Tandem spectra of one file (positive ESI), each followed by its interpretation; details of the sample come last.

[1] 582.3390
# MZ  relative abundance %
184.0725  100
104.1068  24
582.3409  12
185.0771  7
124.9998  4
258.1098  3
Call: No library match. Ranked ion formulas (unconfirmed): C32H49NNaO7+ (score 0.55, explains 90%). The first would be C32H49NO7 as [M+Na]+. Small ions: 104.1068 C5H14NO+. Possible markers: 104.1068 (choline). RT = 306 s

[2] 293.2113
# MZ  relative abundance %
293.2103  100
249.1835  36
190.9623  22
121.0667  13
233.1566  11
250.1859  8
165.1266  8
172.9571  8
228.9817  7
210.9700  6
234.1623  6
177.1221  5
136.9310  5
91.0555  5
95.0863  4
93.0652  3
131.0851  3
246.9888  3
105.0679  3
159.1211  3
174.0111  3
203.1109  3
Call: Ion formula probably C18H29O3+. A better scan would help confirm this. RT = 370 s

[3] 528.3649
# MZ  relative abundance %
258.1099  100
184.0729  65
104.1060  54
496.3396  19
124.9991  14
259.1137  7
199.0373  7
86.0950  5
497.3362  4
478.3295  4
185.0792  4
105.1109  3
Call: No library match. No confident formula. Mass differences fit CH4O to 496.3396. Small ions: 104.1060 C5H14NO+. Possible markers: 104.1060 (choline). RT = 365 s

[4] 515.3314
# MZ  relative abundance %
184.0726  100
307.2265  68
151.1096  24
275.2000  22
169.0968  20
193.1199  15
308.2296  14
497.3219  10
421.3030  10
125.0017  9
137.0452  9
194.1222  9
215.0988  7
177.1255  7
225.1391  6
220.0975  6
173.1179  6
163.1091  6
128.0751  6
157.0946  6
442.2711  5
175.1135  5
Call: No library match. No confident formula. Small ions: 169.0968 C8H13N2O2+, 137.0452 C5H5N4O+. RT = 300 s

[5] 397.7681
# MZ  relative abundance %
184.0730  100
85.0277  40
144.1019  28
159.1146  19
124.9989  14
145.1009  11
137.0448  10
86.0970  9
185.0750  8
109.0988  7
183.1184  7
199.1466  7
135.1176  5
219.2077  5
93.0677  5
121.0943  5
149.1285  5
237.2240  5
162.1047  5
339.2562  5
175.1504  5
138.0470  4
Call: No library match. No confident formula. Small ions: 145.1009 C11H13+, 144.1019 C7H14NO2+, 85.0277 C4H5O2+. RT = 379 s

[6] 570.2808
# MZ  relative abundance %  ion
184.0724  100
385.2729  22  C25H37O3+
481.2343  18  C25H38O7P+ (loss of C3H7NO2)
137.0493  10
104.1068  10  C5H14NO+
185.1296  9
98.9842  9  H4O4P+
187.1407  8
171.1191  8
131.0878  7
143.0840  7  C11H11+
195.0038  7  C5H8O6P+
201.1263  7  C14H17O+
478.3228  7
124.9981  7
173.0253  7
207.9924  7
121.1033  6
145.0970  6
91.0541  6  C7H7+
173.1289  6
482.2342  6
Call: Tentatively the lipid LPS 22:6 (C28H44NO9P, [M+H]+). Confidence 0.59. RT = 372 s

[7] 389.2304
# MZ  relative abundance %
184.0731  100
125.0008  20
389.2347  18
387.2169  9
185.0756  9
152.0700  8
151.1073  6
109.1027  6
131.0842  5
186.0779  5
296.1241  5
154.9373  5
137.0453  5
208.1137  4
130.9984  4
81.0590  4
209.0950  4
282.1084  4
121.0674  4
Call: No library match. No confident formula. Small ions: 152.0700 C8H10NO2+, 151.1073 C5H15N2O3+, 131.0842 C10H11+. RT = 385 s

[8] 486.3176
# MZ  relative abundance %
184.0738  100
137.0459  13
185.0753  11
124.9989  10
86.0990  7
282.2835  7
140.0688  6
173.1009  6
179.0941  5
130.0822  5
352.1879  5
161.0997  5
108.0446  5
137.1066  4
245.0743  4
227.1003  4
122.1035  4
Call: Ion formula probably C22H49NO8P+. This ion alone may not settle the call. RT = 360 s

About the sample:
Source: Homo sapiens
Mass spectrometer: maXis
This injection: material: plasma
Title: S aureus infection biomarkers
Tags: GNPS, Metabolomics, plasma, human
MassIVE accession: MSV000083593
